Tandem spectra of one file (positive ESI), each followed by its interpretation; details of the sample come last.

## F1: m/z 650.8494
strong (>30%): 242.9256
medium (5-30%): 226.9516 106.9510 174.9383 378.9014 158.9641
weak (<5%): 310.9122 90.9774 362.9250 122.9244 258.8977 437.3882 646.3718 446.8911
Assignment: Reads as inorganic or metal-containing ion. Confidence 0.80. Observed at 1.8 min.

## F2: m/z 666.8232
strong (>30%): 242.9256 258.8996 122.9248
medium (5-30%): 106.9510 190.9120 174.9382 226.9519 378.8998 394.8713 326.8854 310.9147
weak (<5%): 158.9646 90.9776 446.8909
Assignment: Reads as inorganic or metal-containing ion. Confidence 0.80. Observed at 1.8 min.

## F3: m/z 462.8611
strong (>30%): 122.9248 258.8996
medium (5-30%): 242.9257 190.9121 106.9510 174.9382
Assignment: Reads as inorganic or metal-containing ion. Confidence 0.80. Observed at 1.8 min.

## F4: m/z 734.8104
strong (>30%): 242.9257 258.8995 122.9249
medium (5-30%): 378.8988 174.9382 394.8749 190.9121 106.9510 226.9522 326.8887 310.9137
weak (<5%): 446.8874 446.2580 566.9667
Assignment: Likely salt cluster ion: C10O10F15Na4K2+. Confidence 0.88. Observed at 1.8 min.

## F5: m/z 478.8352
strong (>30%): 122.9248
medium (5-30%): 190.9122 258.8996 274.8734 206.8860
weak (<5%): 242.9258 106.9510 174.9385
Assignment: Reads as inorganic or metal-containing ion. Confidence 0.80. Observed at 1.8 min.

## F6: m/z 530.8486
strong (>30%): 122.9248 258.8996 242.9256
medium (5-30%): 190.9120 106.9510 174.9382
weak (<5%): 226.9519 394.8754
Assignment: Reads as inorganic or metal-containing ion. Confidence 0.80. Observed at 1.8 min.

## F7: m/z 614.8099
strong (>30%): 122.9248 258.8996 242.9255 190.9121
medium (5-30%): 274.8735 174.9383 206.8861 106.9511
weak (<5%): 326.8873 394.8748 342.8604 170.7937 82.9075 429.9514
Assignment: Reads as inorganic or metal-containing ion. Confidence 0.80. Observed at 1.8 min.

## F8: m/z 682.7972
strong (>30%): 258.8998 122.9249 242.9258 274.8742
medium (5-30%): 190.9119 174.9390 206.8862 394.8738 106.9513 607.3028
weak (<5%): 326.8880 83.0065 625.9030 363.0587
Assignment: Reads as inorganic or metal-containing ion. Confidence 0.80. Observed at 1.8 min.

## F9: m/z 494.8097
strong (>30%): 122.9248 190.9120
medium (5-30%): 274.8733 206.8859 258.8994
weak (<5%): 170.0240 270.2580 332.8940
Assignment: Reads as inorganic or metal-containing ion. Confidence 0.80. Observed at 1.8 min.

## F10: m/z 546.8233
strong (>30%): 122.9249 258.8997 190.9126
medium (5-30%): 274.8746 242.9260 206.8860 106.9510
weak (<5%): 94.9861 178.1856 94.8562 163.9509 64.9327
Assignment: Reads as inorganic or metal-containing ion. Confidence 0.80. Observed at 1.8 min.

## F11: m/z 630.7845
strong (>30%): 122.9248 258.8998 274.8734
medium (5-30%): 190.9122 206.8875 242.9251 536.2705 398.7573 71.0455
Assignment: Reads as inorganic or metal-containing ion. Confidence 0.80. Observed at 1.8 min.

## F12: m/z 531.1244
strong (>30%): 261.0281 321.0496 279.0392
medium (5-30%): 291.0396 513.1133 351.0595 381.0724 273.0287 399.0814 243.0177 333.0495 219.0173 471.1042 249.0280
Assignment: Mass differences fit H2O to 513.1133, C5H8O4 to 399.0814. Ranked ion formulas (unconfirmed): C16H29N4O12P2+, score 0.51. Top candidate: [M+H]+ of C16H28N4O12P2. If C16H29N4O12P2+: fragment formulas: 513.1133 C16H27N4O11P2+, 471.1042 C14H25N4O10P2+, 279.0392 C6H17O8P2+, 219.0173 C6H8N2O5P+. Observed at 1.9 min.

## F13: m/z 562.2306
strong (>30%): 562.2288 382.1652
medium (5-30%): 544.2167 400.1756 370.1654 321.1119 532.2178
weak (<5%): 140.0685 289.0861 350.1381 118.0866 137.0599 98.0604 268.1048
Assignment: Likely formula C28H35NO11 ([M+H]+, ion C28H36NO11+). Confidence 0.89. Observed at 1.9 min.
Assigned peaks: 118.0866 C5H12NO2+; 137.0599 C8H9O2+; 289.0861 C19H13O3+; 321.1119 C20H17O4+; 350.1381 C21H20NO4+; 370.1654 C21H24NO5+ (loss of C7H12O6); 382.1652 C22H24NO5+ (loss of C6H12O6); 400.1756 C22H26NO6+ (loss of C6H10O5); 532.2178 C27H34NO10+ (loss of CH2O); 544.2167 C28H34NO10+ (loss of H2O); 562.2288 precursor

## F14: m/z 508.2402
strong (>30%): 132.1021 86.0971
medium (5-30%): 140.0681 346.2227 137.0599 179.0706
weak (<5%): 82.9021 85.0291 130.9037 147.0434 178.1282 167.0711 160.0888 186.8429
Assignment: Tentative composition C22H38NO12+. A better scan would help confirm this. Confidence 0.76. Observed at 1.9 min.
Assigned peaks: 86.0971 C5H12N+; 132.1021 C6H14NO2+; 137.0599 C8H9O2+; 179.0706 C10H11O3+; 346.2227 C17H32NO6+ (loss of C5H6O6)

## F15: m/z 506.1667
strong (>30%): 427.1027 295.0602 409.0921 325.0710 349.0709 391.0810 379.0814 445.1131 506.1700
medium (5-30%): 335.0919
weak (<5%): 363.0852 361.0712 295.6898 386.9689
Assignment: Tentative composition C24H28NO11+. Confidence 0.66. Observed at 2.0 min.
Assigned peaks: 295.0602 C17H11O5+; 325.0710 C18H13O6+ (loss of C6H15NO5); 379.0814 C21H15O7+ (loss of C3H13NO4); 391.0810 C22H15O7+ (loss of C2H13NO4); 409.0921 C22H17O8+ (loss of C2H11NO3); 427.1027 C22H19O9+ (loss of C2H9NO2); 445.1131 C22H21O10+ (loss of C2H7NO); 506.1700 precursor

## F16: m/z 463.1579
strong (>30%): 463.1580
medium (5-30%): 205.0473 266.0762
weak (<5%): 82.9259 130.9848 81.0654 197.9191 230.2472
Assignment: [M+Na]+ of C21H28O10; best candidate, uncertain: COc1cc(C(O)C(CO)Oc2c(OC)cc(C(O)C(O)CO)cc2OC)ccc1O. Confidence 0.58. Observed at 3.2 min.
Possible structures for C21H28O10 [M+Na]+ (probability): COc1cc(C(O)C(CO)Oc2c(OC)cc(C(O)C(O)CO)cc2OC)ccc1O: 0.58; something else: 0.42
Assigned peaks: 205.0473 C9H10NaO4+; 266.0762 C11H15NaO6+•; 463.1580 precursor

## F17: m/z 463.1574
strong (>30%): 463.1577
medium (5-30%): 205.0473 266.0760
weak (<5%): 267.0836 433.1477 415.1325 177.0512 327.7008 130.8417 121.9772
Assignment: [M+Na]+ of C21H28O10; best candidate, uncertain: COc1cc(C(O)C(CO)Oc2c(OC)cc(C(O)C(O)CO)cc2OC)ccc1O. Confidence 0.61. Observed at 3.5 min.
Possible structures for C21H28O10 [M+Na]+ (probability): COc1cc(C(O)C(CO)Oc2c(OC)cc(C(O)C(O)CO)cc2OC)ccc1O: 0.61; something else: 0.39
Assigned peaks: 205.0473 C9H10NaO4+; 266.0760 C11H15NaO6+•; 267.0836 C11H16NaO6+ (loss of C10H12O4); 433.1477 C20H26NaO9+ (loss of CH2O); 463.1577 precursor

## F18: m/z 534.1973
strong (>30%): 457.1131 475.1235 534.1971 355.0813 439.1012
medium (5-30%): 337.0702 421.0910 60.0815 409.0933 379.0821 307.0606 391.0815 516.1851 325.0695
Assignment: Mass differences fit C3H9N to 475.1235. Observed at 3.6 min.

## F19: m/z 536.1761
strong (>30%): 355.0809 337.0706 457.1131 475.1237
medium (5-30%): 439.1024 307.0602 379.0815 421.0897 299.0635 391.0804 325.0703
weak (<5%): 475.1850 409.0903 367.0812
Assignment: Tentative composition C25H30NO12+. Confidence 0.82. Observed at 3.7 min.
Assigned peaks: 299.0635 C12H13NO8+•; 325.0703 C18H13O6+; 355.0809 C19H15O7+ (loss of C6H15NO5); 391.0804 C22H15O7+ (loss of C3H15NO5); 439.1024 C23H19O9+ (loss of C2H11NO3); 457.1131 C23H21O10+ (loss of C2H9NO2); 475.1237 C23H23O11+ (loss of C2H7NO)

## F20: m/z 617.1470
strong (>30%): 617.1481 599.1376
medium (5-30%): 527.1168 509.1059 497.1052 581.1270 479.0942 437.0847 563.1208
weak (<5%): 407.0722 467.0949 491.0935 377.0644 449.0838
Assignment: [M+Na]+ of C27H30O15, probably Vicenin 2, O=c1cc(-c2ccc(O)cc2)oc2c(C3OC(CO)C(O)C(O)C3O)c(O)c(C3OC(CO)C(O)C(O)C3O)c(O)c12. Likely class: Flavonoids. Confidence 0.83. Observed at 3.7 min.
Possible structures for C27H30O15 [M+Na]+ (probability): Vicenin 2, O=c1cc(-c2ccc(O)cc2)oc2c(C3OC(CO)C(O)C(O)C3O)c(O)c(C3OC(CO)C(O)C(O)C3O)c(O)c12: 0.83; O=c1c(-c2ccc(O)cc2)coc2c(C3OC(CO)C(O)C(O)C3O)c(O)c(C3OC(CO)C(O)C(O)C3O)c(O)c12: 0.04; something else: 0.13
Assigned peaks: 377.0644 C19H14NaO7+; 437.0847 C21H18NaO9+ (loss of C6H12O6); 449.0838 C22H18NaO9+ (loss of C5H12O6); 467.0949 C22H20NaO10+ (loss of C5H10O5); 479.0942 C23H20NaO10+ (loss of C4H10O5); 497.1052 C23H22NaO11+ (loss of C4H8O4); 509.1059 C24H22NaO11+ (loss of C3H8O4); 527.1168 C24H24NaO12+ (loss of C3H6O3); 599.1376 C27H28NaO14+ (loss of H2O); 617.1481 precursor

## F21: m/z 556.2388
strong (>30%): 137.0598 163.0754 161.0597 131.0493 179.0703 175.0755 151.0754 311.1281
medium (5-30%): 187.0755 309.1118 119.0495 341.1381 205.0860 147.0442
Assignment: [M+NH4]+ of C26H34O12; a weak lead is COc1cc(C(OC2OC(CO)C(O)C(O)C2O)C(CO)Oc2ccc(C=CCO)cc2OC)ccc1O or something close to it. Confidence 0.53. Observed at 3.8 min.
Possible structures for C26H34O12 [M+NH4]+ (probability): Citrusin A, COc1cc(C=CCO)ccc1OC(CO)C(O)c1ccc(OC2OC(CO)C(O)C(O)C2O)c(OC)c1: 0.30; COc1ccc(C(OC2OC(CO)C(O)C(O)C2O)C(CO)Oc2ccc(C=CCO)cc2OC)cc1O: 0.13; COc1cc(C(OC2OC(CO)C(O)C(O)C2O)C(CO)Oc2ccc(C=CCO)cc2OC)ccc1O: 0.11; COc1cc(C(O)C(CO)Oc2ccc(C=CCOC3OC(CO)C(O)C(O)C3O)cc2OC)ccc1O: 0.07; COc1cc(C(O)C(COC2OC(CO)C(O)C(O)C2O)Oc2ccc(C=CCO)cc2OC)ccc1O: 0.07; something else: 0.32
Assigned peaks: 119.0495 C8H7O+; 131.0493 C9H7O+; 137.0598 C8H9O2+; 147.0442 C9H7O2+; 151.0754 C9H11O2+; 161.0597 C10H9O2+; 163.0754 C10H11O2+; 175.0755 C11H11O2+; 179.0703 C10H11O3+; 187.0755 C12H11O2+; 205.0860 C12H13O3+

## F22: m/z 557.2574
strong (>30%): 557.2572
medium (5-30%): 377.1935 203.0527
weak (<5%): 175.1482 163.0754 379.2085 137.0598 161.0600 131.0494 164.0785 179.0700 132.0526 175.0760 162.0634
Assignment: [M+Na]+ of C25H42O12; a weak lead is CC1=C(C=CC(C)OC2OC(CO)C(O)C(O)C2O)C(C)(C)CC(OC2OC(CO)C(O)C(O)C2O)C1 or something close to it. Likely class: Prenol lipids. Confidence 0.58. Observed at 3.8 min.
Possible structures for C25H42O12 [M+Na]+ (probability): CC1=C(C=CC(C)OC2OC(CO)C(O)C(O)C2O)C(C)(C)CC(OC2OC(CO)C(O)C(O)C2O)C1: 0.58; something else: 0.42
Assigned peaks: 131.0494 C9H7O+; 137.0598 C8H9O2+; 161.0600 C10H9O2+; 163.0754 C10H11O2+; 175.0760 C11H11O2+; 175.1482 C13H19+; 179.0700 C10H11O3+; 203.0527 C6H12NaO6+; 377.1935 C19H30NaO6+ (loss of C6H12O6); 379.2085 C19H32NaO6+ (loss of C6H10O6); 557.2572 precursor

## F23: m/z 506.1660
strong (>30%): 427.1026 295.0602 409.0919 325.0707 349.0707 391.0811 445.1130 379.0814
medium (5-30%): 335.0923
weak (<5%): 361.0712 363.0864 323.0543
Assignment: Tentative composition C24H28NO11+. Confidence 0.66. Observed at 3.9 min.
Assigned peaks: 295.0602 C17H11O5+; 325.0707 C18H13O6+ (loss of C6H15NO5); 361.0712 C21H13O6+ (loss of C3H15NO5); 379.0814 C21H15O7+ (loss of C3H13NO4); 391.0811 C22H15O7+ (loss of C2H13NO4); 409.0919 C22H17O8+ (loss of C2H11NO3); 427.1026 C22H19O9+ (loss of C2H9NO2); 445.1130 C22H21O10+ (loss of C2H7NO)

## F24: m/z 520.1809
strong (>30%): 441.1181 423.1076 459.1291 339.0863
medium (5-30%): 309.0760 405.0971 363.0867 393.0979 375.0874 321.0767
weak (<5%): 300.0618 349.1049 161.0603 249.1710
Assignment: Tentative composition C25H30NO11+. Confidence 0.68. Observed at 4.0 min.
Assigned peaks: 309.0760 C18H13O5+; 339.0863 C19H15O6+ (loss of C6H15NO5); 375.0874 C22H15O6+ (loss of C3H15NO5); 393.0979 C22H17O7+ (loss of C3H13NO4); 405.0971 C23H17O7+ (loss of C2H13NO4); 423.1076 C23H19O8+ (loss of C2H11NO3); 441.1181 C23H21O9+ (loss of C2H9NO2); 459.1291 C23H23O10+ (loss of C2H7NO)

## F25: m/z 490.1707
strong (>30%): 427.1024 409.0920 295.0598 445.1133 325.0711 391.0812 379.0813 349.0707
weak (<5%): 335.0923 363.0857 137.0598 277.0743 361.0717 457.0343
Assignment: Tentative composition C24H28NO10+. A better scan would help confirm this. Confidence 0.73. Observed at 4.0 min.
Assigned peaks: 295.0598 C17H11O5+ (loss of C7H17NO5); 325.0711 C18H13O6+ (loss of C6H15NO4); 379.0813 C21H15O7+ (loss of C3H13NO3); 391.0812 C22H15O7+ (loss of C2H13NO3); 409.0920 C22H17O8+ (loss of C2H11NO2); 427.1024 C22H19O9+ (loss of C2H9NO); 445.1133 C22H21O10+ (loss of C2H7N)

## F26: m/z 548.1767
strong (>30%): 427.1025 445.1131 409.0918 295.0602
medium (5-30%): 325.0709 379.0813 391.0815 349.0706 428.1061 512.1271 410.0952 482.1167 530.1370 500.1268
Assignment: The ion is C26H30NO12+. Likely class: Organooxygen compounds. A better scan would help confirm this. Confidence 0.98. Observed at 4.0 min.
Assigned peaks: 295.0602 C17H11O5+; 325.0709 C18H13O6+; 427.1025 C22H19O9+ (loss of C4H11NO3); 445.1131 C22H21O10+ (loss of C4H9NO2)

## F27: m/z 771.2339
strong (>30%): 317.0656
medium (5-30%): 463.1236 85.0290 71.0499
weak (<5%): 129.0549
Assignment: [M+H]+ of C34H42O20; a weak lead is COc1cc(-c2oc3cc(OC4OC(COC5OC(C)C(O)C(O)C5O)C(O)C(O)C4O)cc(O)c3c(=O)c2OC2OC(C)C(O)C(O)C2O)ccc1O or something close to it. Likely class: Flavonoids. Confidence 0.52. Observed at 4.1 min.
Assigned peaks: 71.0499 C4H7O+; 85.0290 C4H5O2+; 129.0549 C6H9O3+; 317.0656 C16H13O7+; 463.1236 C22H23O11+

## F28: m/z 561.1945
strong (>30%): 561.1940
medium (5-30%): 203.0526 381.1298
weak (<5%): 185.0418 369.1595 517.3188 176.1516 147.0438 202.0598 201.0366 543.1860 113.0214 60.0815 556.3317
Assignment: Likely formula C26H34O12 ([M+Na]+, ion C26H34NaO12+). Confidence 0.82. Observed at 4.1 min.
Possible structures for C26H34O12 [M+Na]+ (probability): COc1ccc(C(OC2OC(CO)C(O)C(O)C2O)C(CO)Oc2ccc(C=CCO)cc2OC)cc1O: 0.13; something else: 0.87
Assigned peaks: 113.0214 C3H6NaO3+; 147.0438 C9H7O2+; 185.0418 C6H10NaO5+; 201.0366 C6H10NaO6+; 202.0598 C10H11NaO3+•; 203.0526 C6H12NaO6+; 543.1860 C26H32NaO11+ (loss of H2O); 561.1940 precursor

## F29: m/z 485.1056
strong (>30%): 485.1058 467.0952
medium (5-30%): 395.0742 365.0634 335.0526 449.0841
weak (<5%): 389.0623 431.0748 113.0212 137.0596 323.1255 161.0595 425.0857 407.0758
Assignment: [M+Na]+ of C22H22O11; probably Isoscoparin, COc1cc(-c2cc(=O)c3c(O)c(C4OC(CO)C(O)C(O)C4O)c(O)cc3o2)ccc1O or a near isomer. Confidence 0.78. Observed at 4.2 min.
Possible structures for C22H22O11 [M+Na]+ (probability): Isoscoparin, COc1cc(-c2cc(=O)c3c(O)c(C4OC(CO)C(O)C(O)C4O)c(O)cc3o2)ccc1O: 0.09; Swertiajaponin, COc1cc2oc(-c3ccc(O)c(O)c3)cc(=O)c2c(O)c1C1OC(CO)C(O)C(O)C1O: 0.04; something else: 0.87
Assigned peaks: 335.0526 C17H12NaO6+ (loss of C5H10O5); 365.0634 C18H14NaO7+ (loss of C4H8O4); 395.0742 C19H16NaO8+ (loss of C3H6O3); 467.0952 C22H20NaO10+ (loss of H2O); 485.1058 precursor

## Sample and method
Organism or sample type: Ratibida pinnata
Instrument: Orbitrap Fusion
Setting: botanical garden, adult live plants
Material: leaf
Dataset: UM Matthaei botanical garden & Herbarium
Tags: Plant peptides
